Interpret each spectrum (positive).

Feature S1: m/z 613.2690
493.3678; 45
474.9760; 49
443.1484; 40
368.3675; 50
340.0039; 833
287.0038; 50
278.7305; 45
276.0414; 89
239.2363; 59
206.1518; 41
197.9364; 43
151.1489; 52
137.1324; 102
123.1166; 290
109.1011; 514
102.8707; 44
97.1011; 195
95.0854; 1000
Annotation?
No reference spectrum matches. Formula: undetermined. Low-mass fragments fit 137.1324 C10H17+, 123.1166 C9H15+, 109.1011 C8H13+, 97.1011 C7H13+, 95.0854 C7H11+. RT 46.6 min.

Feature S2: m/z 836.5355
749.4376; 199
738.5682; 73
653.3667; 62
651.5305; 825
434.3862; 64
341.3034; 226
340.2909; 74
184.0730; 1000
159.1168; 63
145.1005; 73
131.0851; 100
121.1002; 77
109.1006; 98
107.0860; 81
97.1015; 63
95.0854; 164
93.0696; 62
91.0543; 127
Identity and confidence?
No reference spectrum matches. Formula: undetermined. Low-mass fragments fit 159.1168 C12H15+, 145.1005 C11H13+, 131.0851 C10H11+, 109.1006 C8H13+, 107.0860 C8H11+, 97.1015 C7H13+, 95.0854 C7H11+, 93.0696 C7H9+, 91.0543 C7H7+. RT 46.7 min.

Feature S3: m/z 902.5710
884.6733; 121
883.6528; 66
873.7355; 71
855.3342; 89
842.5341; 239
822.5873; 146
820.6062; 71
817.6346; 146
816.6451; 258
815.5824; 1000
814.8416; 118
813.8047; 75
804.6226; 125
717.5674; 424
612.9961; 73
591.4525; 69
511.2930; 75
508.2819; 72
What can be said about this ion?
Ion formula probably C47H85NO13P+. RT 46.8 min.

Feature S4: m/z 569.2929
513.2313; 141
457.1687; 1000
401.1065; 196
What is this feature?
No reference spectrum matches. Ranked ion formulas (unconfirmed): C29H45O11+ 0.84. If C29H45O11+: assigned ions: 513.2313 C25H37O11+, 457.1687 C21H29O11+, 401.1065 C17H21O11+. Losses from the precursor: C4H8 to 513.2313. RT 47.0 min.

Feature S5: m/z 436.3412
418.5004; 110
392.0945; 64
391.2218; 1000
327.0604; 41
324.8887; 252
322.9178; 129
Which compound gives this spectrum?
Ion formula probably C26H46NO4+. A better scan would help confirm this. Much of the strong signal is not assigned to this ion. RT 47.0 min.

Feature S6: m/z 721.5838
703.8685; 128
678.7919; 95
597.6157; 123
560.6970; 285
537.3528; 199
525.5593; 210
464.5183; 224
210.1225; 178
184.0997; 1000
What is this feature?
Ion formula probably C39H82N2O7P+. A better scan would help confirm this. (p = 0.68). RT 47.1 min.
Peak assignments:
  m/z 184.0997 C12H12N2+•
  m/z 464.5183 C32H66N+
  m/z 525.5593 C35H73O2+ (loss of C4H9N2O5P)

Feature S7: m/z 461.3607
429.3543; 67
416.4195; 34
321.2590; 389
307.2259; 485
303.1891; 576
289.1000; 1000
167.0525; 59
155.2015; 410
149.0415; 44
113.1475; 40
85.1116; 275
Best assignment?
Ion formula probably C29H49O4+. This ion alone may not settle the call. Much of the strong signal is not assigned to this ion. RT 47.1 min.

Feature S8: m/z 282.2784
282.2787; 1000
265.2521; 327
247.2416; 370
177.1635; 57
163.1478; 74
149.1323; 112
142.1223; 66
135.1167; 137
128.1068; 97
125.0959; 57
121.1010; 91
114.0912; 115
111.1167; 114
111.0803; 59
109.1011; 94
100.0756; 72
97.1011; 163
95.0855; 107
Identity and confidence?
Tentatively the lipid FA 18:1 amide (C18H35NO, [M+H]+). (p = 0.53). RT 47.2 min.
Peak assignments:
  m/z 95.0855 C7H11+ (loss of C11H25NO)
  m/z 97.1011 C7H13+ (loss of C11H23NO)
  m/z 100.0756 C5H10NO+ (loss of C13H26)
  m/z 109.1011 C8H13+ (loss of C10H23NO)
  m/z 111.0803 C7H11O+ (loss of C11H25N)
  m/z 111.1167 C8H15+ (loss of C10H21NO)
  m/z 114.0912 C6H12NO+ (loss of C12H24)
  m/z 121.1010 C9H13+ (loss of C9H23NO)
  m/z 125.0959 C8H13O+ (loss of C10H23N)
  m/z 128.1068 C7H14NO+ (loss of C11H22)
  m/z 135.1167 C10H15+ (loss of C8H21NO)
  m/z 142.1223 C8H16NO+ (loss of C10H20)
  m/z 149.1323 C11H17+ (loss of C7H19NO)
  m/z 247.2416 C18H31+ (loss of H2O + NH3)
  m/z 265.2521 C18H33O+ (loss of NH3)
  m/z 282.2787 C18H36NO+ (precursor)

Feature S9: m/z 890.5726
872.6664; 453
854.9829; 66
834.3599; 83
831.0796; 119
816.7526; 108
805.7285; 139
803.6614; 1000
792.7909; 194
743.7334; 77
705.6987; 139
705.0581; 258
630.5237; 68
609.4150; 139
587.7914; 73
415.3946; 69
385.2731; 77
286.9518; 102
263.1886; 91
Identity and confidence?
Ion formula probably C46H85NO13P+. This ion alone may not settle the call. Much of the strong signal is not assigned to this ion. RT 47.3 min.

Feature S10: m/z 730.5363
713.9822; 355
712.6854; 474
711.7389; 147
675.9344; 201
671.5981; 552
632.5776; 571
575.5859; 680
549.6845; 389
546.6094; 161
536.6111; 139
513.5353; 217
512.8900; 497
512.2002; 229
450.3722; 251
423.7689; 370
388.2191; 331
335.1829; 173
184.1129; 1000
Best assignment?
Ion formula probably C40H77NO8P+. A better scan would help confirm this. RT 47.3 min.

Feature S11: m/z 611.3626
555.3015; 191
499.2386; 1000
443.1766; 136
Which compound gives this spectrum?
Ion formula probably C40H52O3P+. Likely class: Benzene and substituted derivatives. (p = 0.66). RT 47.3 min.
Peak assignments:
  m/z 443.1766 C28H28O3P+ (loss of C12H24)
  m/z 499.2386 C32H36O3P+ (loss of C8H16)
  m/z 555.3015 C36H44O3P+ (loss of C4H8)
Structure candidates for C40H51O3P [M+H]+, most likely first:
  CC(C)(C)c1ccc(OP(Oc2ccc(-c3ccccc3)cc2)Oc2ccc(C(C)(C)C)cc2C(C)(C)C)c(C(C)(C)C)c1 (in silico), p=0.10
  something else, p=0.90

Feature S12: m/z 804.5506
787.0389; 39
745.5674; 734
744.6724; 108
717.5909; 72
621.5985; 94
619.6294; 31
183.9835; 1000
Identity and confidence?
Ion formula probably C46H79NO8P+. Much of the strong signal is not assigned to this ion. RT 47.4 min.

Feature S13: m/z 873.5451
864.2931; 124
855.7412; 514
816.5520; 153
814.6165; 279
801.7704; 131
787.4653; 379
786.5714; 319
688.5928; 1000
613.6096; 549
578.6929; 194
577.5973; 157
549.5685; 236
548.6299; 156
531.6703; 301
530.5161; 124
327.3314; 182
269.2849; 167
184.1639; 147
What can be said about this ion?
Ion formula probably C46H82O13P+. A better scan would help confirm this. Much of the strong signal is not assigned to this ion. RT 47.4 min.

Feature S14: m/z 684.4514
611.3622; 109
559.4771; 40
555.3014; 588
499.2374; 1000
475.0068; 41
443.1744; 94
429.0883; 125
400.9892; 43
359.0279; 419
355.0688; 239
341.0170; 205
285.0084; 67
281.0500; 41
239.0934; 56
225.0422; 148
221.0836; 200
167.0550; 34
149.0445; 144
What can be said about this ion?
Likely siloxane background ion. (p = 0.95). RT 47.5 min.

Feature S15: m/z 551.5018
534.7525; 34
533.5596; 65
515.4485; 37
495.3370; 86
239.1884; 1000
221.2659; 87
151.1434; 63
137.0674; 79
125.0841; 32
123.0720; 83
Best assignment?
Ion formula C35H67O4+; adduct and structure open. A better scan would help confirm this. RT 47.6 min.

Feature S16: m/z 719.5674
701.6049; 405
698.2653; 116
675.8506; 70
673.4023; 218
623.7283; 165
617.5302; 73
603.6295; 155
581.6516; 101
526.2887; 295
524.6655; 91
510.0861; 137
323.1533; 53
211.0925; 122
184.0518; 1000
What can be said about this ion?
Ion formula probably C39H80N2O7P+. A better scan would help confirm this. RT 47.6 min.

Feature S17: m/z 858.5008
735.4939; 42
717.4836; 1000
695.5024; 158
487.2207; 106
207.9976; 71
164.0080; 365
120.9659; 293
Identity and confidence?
Likely the lipid PE 44:12 (C49H74NO8P, [M+Na]+). (p = 0.76). RT 47.6 min.
Peak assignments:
  m/z 164.0080 C2H8NNaO4P+
  m/z 207.9976 C3H8NNaO6P+
  m/z 487.2207 C25H37NaO6P+
  m/z 717.4836 C47H66NaO4+ (loss of C2H8NO4P)

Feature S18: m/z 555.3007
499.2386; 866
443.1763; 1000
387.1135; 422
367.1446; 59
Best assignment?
Ion C36H44O3P+, likely [M+H]+ of C36H43O3P; structure open. Likely class: Benzene and substituted derivatives. (p = 0.86). RT 47.6 min.
Peak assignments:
  m/z 367.1446 C22H24O3P+ (loss of C14H20)
  m/z 387.1135 C24H20O3P+ (loss of C12H24)
  m/z 443.1763 C28H28O3P+ (loss of C8H16)
  m/z 499.2386 C32H36O3P+ (loss of C4H8)

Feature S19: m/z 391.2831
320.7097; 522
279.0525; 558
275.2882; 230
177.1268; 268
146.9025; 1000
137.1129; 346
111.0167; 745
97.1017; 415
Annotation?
Ion formula probably C24H39O4+. A better scan would help confirm this. RT 47.7 min.

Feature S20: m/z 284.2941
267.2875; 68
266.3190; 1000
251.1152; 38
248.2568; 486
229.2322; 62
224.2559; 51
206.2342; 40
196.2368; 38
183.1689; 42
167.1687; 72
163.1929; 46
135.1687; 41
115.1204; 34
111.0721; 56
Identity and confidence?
Ion formula probably C18H38NO+. Much of the strong signal is not assigned to this ion. RT 47.7 min.

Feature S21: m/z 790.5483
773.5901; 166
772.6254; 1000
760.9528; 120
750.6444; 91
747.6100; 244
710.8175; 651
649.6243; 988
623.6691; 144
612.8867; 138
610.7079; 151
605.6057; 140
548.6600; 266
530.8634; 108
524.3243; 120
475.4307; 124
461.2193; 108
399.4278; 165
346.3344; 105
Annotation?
Ion formula probably C42H80NO10S+. A better scan would help confirm this. Much of the strong signal is not assigned to this ion. RT 48.0 min.

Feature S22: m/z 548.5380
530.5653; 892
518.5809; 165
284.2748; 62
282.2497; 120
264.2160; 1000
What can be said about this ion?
Ion formula C36H70NO2+; adduct and structure open. A better scan would help confirm this. Much of the strong signal is not assigned to this ion. RT 48.0 min.

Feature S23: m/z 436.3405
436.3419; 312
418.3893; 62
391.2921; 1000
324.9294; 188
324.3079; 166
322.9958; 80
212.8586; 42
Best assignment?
Ion formula probably C26H46NO4+. A better scan would help confirm this. Much of the strong signal is not assigned to this ion. RT 48.1 min.

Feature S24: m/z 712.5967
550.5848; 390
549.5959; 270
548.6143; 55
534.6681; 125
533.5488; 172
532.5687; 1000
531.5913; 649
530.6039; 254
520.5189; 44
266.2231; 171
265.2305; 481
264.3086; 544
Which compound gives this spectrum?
Ion formula probably C42H80NO7+. The selected precursor is its M+2 isotope peak. RT 48.1 min.

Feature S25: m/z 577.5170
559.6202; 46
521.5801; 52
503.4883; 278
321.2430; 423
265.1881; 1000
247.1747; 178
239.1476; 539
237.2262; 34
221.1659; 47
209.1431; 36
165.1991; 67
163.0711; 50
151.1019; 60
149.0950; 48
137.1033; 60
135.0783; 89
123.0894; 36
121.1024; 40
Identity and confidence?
Ion formula C37H69O4+; adduct and structure open. A better scan would help confirm this. RT 48.1 min.

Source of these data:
Sample origin: Mus musculus
Instrument: LTQ Orbitrap Velos
Preparation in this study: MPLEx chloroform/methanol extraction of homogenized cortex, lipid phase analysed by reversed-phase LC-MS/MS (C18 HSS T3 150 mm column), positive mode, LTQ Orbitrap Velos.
Time: 6 days
Material: brain cortex
Strain: C57BL/6J
Extract: MPLEx chloroform/methanol, lipid phase
Method: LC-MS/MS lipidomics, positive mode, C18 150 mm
Treatment: West Nile virus E218A mutant
Study: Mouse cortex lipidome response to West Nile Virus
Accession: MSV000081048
